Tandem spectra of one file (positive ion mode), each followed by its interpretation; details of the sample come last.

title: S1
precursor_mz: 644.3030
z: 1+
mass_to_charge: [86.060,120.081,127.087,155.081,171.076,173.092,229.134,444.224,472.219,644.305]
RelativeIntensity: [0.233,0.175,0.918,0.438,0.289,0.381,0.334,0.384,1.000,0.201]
label: ["C4H8NO+","C8H10N+","C6H11N2O+","C7H11N2O2+","C7H11N2O3+","C7H13N2O3+","C14H17N2O+",null,"C23H30N5O6+","C30H42N7O9+ precursor"]
ID: Ion C30H42N7O9+, likely [M+H]+ of C30H41N7O9; structure open. Estimated probability 0.71. Eluted at 127 s.

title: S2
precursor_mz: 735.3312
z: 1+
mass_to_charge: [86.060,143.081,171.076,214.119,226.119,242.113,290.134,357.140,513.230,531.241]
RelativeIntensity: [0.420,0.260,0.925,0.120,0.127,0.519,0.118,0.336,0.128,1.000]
label: ["C4H8NO+","C6H11N2O2+","C7H11N2O3+","C9H16N3O3+","C10H16N3O3+","C10H16N3O4+","C11H20N3O6+",null,"C21H33N6O9+","C21H35N6O10+"]
ID: Ion C32H47N8O12+, likely [M+H]+ of C32H46N8O12; structure open. Estimated probability 0.81. Eluted at 128 s.
Structure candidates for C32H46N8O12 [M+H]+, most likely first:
CC(NC(=O)CNC(=O)C1CC(O)CN1C(=O)C(Cc1ccccc1)NC(=O)CN)C(=O)NC(CC(=O)O)C(=O)NCC(=O)NC(C(=O)O)C(C)C (in silico) (0.14)
none of these (0.86)

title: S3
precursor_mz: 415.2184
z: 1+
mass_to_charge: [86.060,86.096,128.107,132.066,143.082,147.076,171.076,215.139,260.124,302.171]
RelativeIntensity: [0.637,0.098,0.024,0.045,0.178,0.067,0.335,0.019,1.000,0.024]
label: ["C4H8NO+","C5H12N+",null,"C5H10NO3+","C6H11N2O2+","C5H11N2O3+","C7H11N2O3+",null,"C10H18N3O5+",null]
ID: Best ion formula, uncertain: C18H31N4O7+. Estimated probability 0.76. Eluted at 128 s.

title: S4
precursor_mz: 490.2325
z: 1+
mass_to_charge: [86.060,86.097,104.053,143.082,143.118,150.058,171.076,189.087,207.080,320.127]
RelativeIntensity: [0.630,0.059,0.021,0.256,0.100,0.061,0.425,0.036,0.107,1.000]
label: ["C4H8NO+","C5H12N+",null,"C6H11N2O2+","C7H15N2O+","C5H12NO2S+","C7H11N2O3+",null,null,"C12H22N3O5S+"]
ID: Best ion formula, uncertain: C20H36N5O7S+. Estimated probability 0.57. Eluted at 128 s.

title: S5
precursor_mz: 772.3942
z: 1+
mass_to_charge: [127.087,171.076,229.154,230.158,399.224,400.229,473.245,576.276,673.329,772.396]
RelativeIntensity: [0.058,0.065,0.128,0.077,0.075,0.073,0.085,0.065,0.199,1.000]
label: ["C6H11N2O+","C7H11N2O3+","C11H21N2O3+","C7H21N5NaO2+",null,null,null,null,null,"C34H55N9NaO10+ precursor"]
ID: Best ion formula, uncertain: C34H55N9NaO10+. Another ion of the same compound would help confirm this. Estimated probability 0.53. Eluted at 129 s.

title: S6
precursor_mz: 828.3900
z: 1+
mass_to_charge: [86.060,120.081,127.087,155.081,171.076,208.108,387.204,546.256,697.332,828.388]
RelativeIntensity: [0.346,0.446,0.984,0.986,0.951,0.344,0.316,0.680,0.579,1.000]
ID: Fragments with one fitting formula: 171.076 C7H11N2O3+, 155.081 C7H11N2O2+, 127.087 C6H11N2O+, 120.081 C8H10N+, 86.060 C4H8NO+. Eluted at 130 s.

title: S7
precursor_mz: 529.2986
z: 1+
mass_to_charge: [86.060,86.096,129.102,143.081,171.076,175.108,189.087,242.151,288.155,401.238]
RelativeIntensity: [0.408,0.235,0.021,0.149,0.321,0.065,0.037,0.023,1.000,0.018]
label: ["C4H8NO+","C5H12N+",null,"C6H11N2O2+","C7H11N2O3+","C7H15N2O3+",null,null,"C12H22N3O5+",null]
ID: Best ion formula, uncertain: C23H41N6O8+. Estimated probability 0.73. Eluted at 130 s.

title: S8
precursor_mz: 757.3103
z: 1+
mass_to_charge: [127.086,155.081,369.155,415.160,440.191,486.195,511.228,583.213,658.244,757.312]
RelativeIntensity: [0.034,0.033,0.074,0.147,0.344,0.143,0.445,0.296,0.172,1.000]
label: ["C6H11N2O+","C7H11N2O2+",null,null,null,null,null,null,"C27H37N7NaO11+ (C5H9NO lost)","C32H46N8NaO12+ precursor"]
ID: Best ion formula, uncertain: C32H46N8NaO12+. Estimated probability 0.51. Eluted at 131 s.

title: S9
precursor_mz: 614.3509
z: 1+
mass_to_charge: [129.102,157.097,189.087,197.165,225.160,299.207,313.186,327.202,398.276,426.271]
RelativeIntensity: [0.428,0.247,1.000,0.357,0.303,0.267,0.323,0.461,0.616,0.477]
label: ["C6H13N2O+","C7H13N2O2+","C7H13N2O4+","C11H21N2O+","C12H21N2O2+","C14H27N4O3+",null,null,null,null]
ID: Ion C27H48N7O9+, likely [M+H]+ of C27H47N7O9; structure open. Estimated probability 0.90. Eluted at 131 s.

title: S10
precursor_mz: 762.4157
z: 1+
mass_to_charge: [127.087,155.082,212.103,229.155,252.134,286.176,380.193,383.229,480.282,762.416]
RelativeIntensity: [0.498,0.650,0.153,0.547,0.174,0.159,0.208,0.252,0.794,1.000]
label: ["C6H11N2O+","C7H11N2O2+","C9H14N3O3+","C11H21N2O3+","C12H18N3O3+","C13H24N3O4+",null,null,null,"C35H56N9O10+ precursor"]
ID: Best ion formula, uncertain: C35H56N9O10+. Estimated probability 0.51. Eluted at 132 s.

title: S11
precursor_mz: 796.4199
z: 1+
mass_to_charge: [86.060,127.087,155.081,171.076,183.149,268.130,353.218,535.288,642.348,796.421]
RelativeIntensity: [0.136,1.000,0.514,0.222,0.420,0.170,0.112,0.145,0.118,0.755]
label: ["C4H8NO+","C6H11N2O+","C7H11N2O2+","C7H11N2O3+","C10H19N2O+",null,null,null,null,"C35H58N9O12+ precursor"]
ID: Ion C35H58N9O12+, likely [M+H]+ of C35H57N9O12; structure open. Class: Polypeptides. Estimated probability 0.89. Eluted at 132 s.

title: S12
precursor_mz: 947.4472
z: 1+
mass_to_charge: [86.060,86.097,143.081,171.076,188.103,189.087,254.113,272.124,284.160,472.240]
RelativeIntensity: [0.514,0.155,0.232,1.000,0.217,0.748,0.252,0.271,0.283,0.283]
label: ["C4H8NO+","C5H12N+","C6H11N2O2+","C7H11N2O3+","C7H14N3O3+","C7H13N2O4+","C11H16N3O4+","C11H18N3O5+","C13H22N3O4+",null]
ID: Tentatively CC(C)CC(NC(=O)CNC(=O)C1CC(O)CN1C(=O)C(NC(=O)CNC(=O)C1CC(O)CN1C(=O)C(Cc1ccccc1)NC(=O)CN)C(C)O)C(=O)N1CC(O)CC1C(=O)NCC(=O)O or a related isomer (C42H62N10O15, [M+H]+). Class: Carboxylic acids and derivatives. Estimated probability 0.56. Eluted at 133 s.
Structure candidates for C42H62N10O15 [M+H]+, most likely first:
CC(C)CC(NC(=O)CNC(=O)C1CC(O)CN1C(=O)C(NC(=O)CNC(=O)C1CC(O)CN1C(=O)C(Cc1ccccc1)NC(=O)CN)C(C)O)C(=O)N1CC(O)CC1C(=O)NCC(=O)O (0.56)
none of these (0.44)

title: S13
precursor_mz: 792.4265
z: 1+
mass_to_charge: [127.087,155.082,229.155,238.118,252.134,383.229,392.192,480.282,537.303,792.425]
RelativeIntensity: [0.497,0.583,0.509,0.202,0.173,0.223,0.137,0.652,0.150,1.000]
label: ["C6H11N2O+","C7H11N2O2+","C11H21N2O3+","C11H16N3O3+","C12H18N3O3+",null,null,null,null,"C36H58N9O11+ precursor"]
ID: Best ion formula, uncertain: C36H58N9O11+. Estimated probability 0.77. Eluted at 134 s.

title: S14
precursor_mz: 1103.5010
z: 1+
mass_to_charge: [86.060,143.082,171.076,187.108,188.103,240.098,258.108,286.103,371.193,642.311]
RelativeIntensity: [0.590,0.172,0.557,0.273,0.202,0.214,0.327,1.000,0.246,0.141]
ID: Fragments with one fitting formula: 171.076 C7H11N2O3+, 143.082 C6H11N2O2+, 86.060 C4H8NO+. Eluted at 134 s.

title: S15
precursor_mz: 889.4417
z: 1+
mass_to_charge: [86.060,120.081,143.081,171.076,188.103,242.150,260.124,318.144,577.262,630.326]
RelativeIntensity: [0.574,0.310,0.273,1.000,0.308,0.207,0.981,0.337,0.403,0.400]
label: ["C4H8NO+","C8H10N+","C6H11N2O2+","C7H11N2O3+","C7H14N3O3+","C11H20N3O3+","C10H18N3O5+",null,null,null]
ID: Best ion formula, uncertain: C40H61N10O13+. Estimated probability 0.56. Eluted at 135 s.

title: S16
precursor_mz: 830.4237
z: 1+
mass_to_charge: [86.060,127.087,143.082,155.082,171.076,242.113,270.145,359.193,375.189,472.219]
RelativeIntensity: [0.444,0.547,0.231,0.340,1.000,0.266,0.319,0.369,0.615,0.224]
label: ["C4H8NO+","C6H11N2O+","C6H11N2O2+","C7H11N2O2+","C7H11N2O3+","C10H16N3O4+","C12H20N3O4+",null,null,null]
ID: Best ion formula, uncertain: C35H60N9O14+. A better scan would help confirm this. Estimated probability 0.72. Eluted at 136 s.

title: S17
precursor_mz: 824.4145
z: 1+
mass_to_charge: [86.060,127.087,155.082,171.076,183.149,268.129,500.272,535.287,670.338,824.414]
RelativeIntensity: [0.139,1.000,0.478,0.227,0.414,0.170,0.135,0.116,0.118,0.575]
label: ["C4H8NO+","C6H11N2O+","C7H11N2O2+","C7H11N2O3+","C10H19N2O+","C12H18N3O4+",null,null,null,"C36H58N9O13+ precursor"]
ID: Ion C36H58N9O13+, likely [M+H]+ of C36H57N9O13; structure open. Estimated probability 0.81. Eluted at 137 s.

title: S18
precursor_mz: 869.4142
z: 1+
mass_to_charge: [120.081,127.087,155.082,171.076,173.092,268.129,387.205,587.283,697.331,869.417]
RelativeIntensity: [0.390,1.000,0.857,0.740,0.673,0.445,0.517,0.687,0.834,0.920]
label: ["C8H10N+","C6H11N2O+","C7H11N2O2+","C7H11N2O3+","C7H13N2O3+","C12H18N3O4+",null,null,null,"C40H57N10O12+ precursor"]
ID: Best ion formula, uncertain: C40H57N10O12+. Estimated probability 0.59. Eluted at 137 s.

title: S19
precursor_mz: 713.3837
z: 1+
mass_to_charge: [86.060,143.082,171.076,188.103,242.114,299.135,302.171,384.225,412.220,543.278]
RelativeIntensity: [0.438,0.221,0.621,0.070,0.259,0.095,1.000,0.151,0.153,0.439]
label: ["C4H8NO+","C6H11N2O2+","C7H11N2O3+","C7H14N3O3+","C10H16N3O4+",null,"C13H24N3O5+",null,"C18H30N5O6+","C23H39N6O9+"]
ID: Best ion formula, uncertain: C31H53N8O11+. Estimated probability 0.54. Eluted at 140 s.

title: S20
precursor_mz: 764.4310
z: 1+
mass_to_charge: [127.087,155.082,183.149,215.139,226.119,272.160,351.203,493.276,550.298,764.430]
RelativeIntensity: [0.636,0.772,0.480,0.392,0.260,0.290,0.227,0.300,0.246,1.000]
label: ["C6H11N2O+","C7H11N2O2+","C10H19N2O+","C10H19N2O3+","C10H16N3O3+","C12H22N3O4+",null,null,"C25H40N7O7+","C35H58N9O10+ precursor"]
ID: Best ion formula, uncertain: C35H58N9O10+. Estimated probability 0.77. Eluted at 142 s.
Structure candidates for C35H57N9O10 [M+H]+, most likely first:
CCC(C)C(NC(=O)C1CCCN1C(=O)CNC(=O)C(C)NC(=O)C1CCCN1C(=O)CN)C(=O)NCC(=O)N1CCCC1C(=O)NC(C(=O)O)C(C)C (0.19)
CC(C)CC(NC(=O)C1CCCN1C(=O)CNC(=O)C(C)NC(=O)C1CCCN1C(=O)CN)C(=O)NCC(=O)N1CCCC1C(=O)NC(C(=O)O)C(C)C (in silico) (0.07)
none of these (0.74)

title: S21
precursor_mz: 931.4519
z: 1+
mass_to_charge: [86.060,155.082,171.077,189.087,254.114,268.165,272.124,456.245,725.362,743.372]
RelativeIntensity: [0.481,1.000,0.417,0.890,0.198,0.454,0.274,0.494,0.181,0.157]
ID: Fragments with one fitting formula: 171.077 C7H11N2O3+, 155.082 C7H11N2O2+, 86.060 C4H8NO+. Eluted at 142 s.

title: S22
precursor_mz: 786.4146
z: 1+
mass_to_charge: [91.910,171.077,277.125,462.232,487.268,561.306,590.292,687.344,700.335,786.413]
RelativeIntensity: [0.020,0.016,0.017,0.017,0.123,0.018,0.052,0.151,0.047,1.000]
label: [null,"C7H11N2O3+",null,null,null,null,null,null,null,"C35H57N9NaO10+ precursor"]
ID: Best ion formula, uncertain: C35H57N9NaO10+. Another ion of the same compound would help confirm this. Estimated probability 0.73. Eluted at 143 s.

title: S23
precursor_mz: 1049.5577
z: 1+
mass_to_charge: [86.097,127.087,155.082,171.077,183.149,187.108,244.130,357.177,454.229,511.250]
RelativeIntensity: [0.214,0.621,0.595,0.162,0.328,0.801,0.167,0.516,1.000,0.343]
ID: Fragments with one fitting formula: 171.077 C7H11N2O3+, 155.082 C7H11N2O2+, 127.087 C6H11N2O+, 86.097 C5H12N+. Eluted at 143 s.

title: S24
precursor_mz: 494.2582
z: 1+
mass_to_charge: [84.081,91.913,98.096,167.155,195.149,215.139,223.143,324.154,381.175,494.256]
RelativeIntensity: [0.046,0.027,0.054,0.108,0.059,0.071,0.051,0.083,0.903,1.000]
label: ["C5H10N+",null,"C6H12N+","C10H19N2+","C11H19N2O+","C10H19N2O3+",null,"C13H23N3NaO5+","C15H26N4NaO6+","C21H37N5NaO7+ precursor"]
ID: Ion C21H37N5NaO7+, likely [M+Na]+ of C21H37N5O7; structure open. A better scan would help confirm this. Estimated probability 0.86. Eluted at 147 s.

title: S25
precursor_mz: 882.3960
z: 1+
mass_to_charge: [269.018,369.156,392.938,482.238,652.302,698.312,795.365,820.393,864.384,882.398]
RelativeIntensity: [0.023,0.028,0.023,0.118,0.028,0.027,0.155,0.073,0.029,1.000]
label: [null,null,null,null,null,null,null,null,"C39H55N9NaO12+ (H2O lost)","C39H57N9NaO13+ precursor"]
ID: Ion C39H57N9NaO13+, likely [M+Na]+ of C39H57N9O13; structure open. Class: Polypeptides. Another ion of the same compound would help confirm this. Estimated probability 0.86. Eluted at 148 s.

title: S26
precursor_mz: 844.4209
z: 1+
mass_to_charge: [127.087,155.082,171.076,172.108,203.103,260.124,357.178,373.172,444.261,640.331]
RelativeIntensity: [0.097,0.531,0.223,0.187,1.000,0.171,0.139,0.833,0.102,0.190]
label: ["C6H11N2O+","C7H11N2O2+","C7H11N2O3+","C7H14N3O2+","C8H15N2O4+","C10H18N3O5+",null,null,null,null]
ID: Best ion formula, uncertain: C39H58N9O12+. Estimated probability 0.53. Eluted at 152 s.

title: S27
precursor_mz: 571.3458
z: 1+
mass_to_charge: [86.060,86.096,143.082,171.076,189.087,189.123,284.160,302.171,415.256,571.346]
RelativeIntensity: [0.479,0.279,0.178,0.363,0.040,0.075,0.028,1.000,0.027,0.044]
label: ["C4H8NO+","C5H12N+","C6H11N2O2+","C7H11N2O3+",null,"C8H17N2O3+",null,"C13H24N3O5+",null,"C26H47N6O8+ precursor"]
ID: Best ion formula, uncertain: C26H47N6O8+. Class: Carboxylic acids and derivatives. Estimated probability 0.73. Eluted at 158 s.

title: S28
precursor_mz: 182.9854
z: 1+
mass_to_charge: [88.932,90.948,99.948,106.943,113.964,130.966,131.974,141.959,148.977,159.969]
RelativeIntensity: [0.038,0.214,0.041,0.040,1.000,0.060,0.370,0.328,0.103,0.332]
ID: Likely inorganic or metal-containing ion. Estimated probability 0.80. Eluted at 160 s.

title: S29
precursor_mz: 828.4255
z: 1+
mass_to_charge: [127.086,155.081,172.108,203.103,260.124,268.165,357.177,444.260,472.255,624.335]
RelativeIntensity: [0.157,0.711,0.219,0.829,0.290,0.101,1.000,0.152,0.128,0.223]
label: ["C6H11N2O+","C7H11N2O2+","C7H14N3O2+","C8H15N2O4+","C10H18N3O5+","C13H22N3O3+",null,null,null,"C28H46N7O9+"]
ID: Ion C39H58N9O11+, likely [M+H]+ of C39H57N9O11; structure open. Class: Polypeptides. Estimated probability 0.86. Eluted at 160 s.

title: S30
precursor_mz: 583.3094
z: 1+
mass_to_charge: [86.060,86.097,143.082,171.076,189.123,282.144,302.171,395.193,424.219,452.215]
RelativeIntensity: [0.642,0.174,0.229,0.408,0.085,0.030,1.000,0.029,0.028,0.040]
label: ["C4H8NO+","C5H12N+","C6H11N2O2+","C7H11N2O3+","C8H17N2O3+",null,"C13H24N3O5+",null,null,null]
ID: Best ion formula, uncertain: C26H43N6O9+. Estimated probability 0.80. Eluted at 162 s.

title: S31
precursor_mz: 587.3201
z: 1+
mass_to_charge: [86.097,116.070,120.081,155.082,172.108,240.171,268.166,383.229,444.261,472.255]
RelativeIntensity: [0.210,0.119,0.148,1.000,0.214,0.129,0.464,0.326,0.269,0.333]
label: ["C5H12N+","C5H10NO2+","C8H10N+","C7H11N2O2+","C7H14N3O2+","C12H22N3O2+","C13H22N3O3+","C18H31N4O5+","C23H34N5O4+","C24H34N5O5+"]
ID: Ion C29H43N6O7+, likely [M+H]+ of C29H42N6O7; structure open. Class: Polypeptides. Estimated probability 0.80. Eluted at 171 s.
Structure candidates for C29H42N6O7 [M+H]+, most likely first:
CCC(C)C(NC(=O)CNC(=O)C1CCCN1C(=O)C(Cc1ccccc1)NC(=O)CN)C(=O)N1CCCC1C(=O)O (in silico) (0.09)
CC(C)CC(NC(=O)CNC(=O)C1CCCN1C(=O)C(Cc1ccccc1)NC(=O)CN)C(=O)N1CCCC1C(=O)O (in silico) (0.04)
none of these (0.87)

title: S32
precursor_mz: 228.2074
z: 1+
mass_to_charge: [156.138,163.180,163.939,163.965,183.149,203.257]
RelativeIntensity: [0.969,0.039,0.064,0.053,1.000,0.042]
label: ["C9H18NO+ (C3H8N2 lost)",null,null,null,"C10H19N2O+ (C2H7N lost)",null]
ID: Best ion formula, uncertain: C12H26N3O+. Estimated probability 0.85. Eluted at 171 s.

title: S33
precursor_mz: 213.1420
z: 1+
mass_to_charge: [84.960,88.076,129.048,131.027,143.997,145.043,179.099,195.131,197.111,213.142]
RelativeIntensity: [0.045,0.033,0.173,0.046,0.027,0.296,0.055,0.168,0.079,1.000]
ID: Precursor loses H2O to 195.131. Eluted at 183 s.

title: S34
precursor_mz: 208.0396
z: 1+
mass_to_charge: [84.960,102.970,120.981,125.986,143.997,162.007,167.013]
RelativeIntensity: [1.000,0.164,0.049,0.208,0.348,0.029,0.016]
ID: Reads as calcium adduct ion (CaC7H10N3O2+). Estimated probability 0.80. Eluted at 222 s.

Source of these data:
Species: Bacillus amyloliquefaciens
Mass spectrometer: Q Exactive
Sample: time: 48 h; strain: FZB42; treatment: monoculture; medium: King's B agar
Data set: PCL1606-amyloliquefaciens defin
Repository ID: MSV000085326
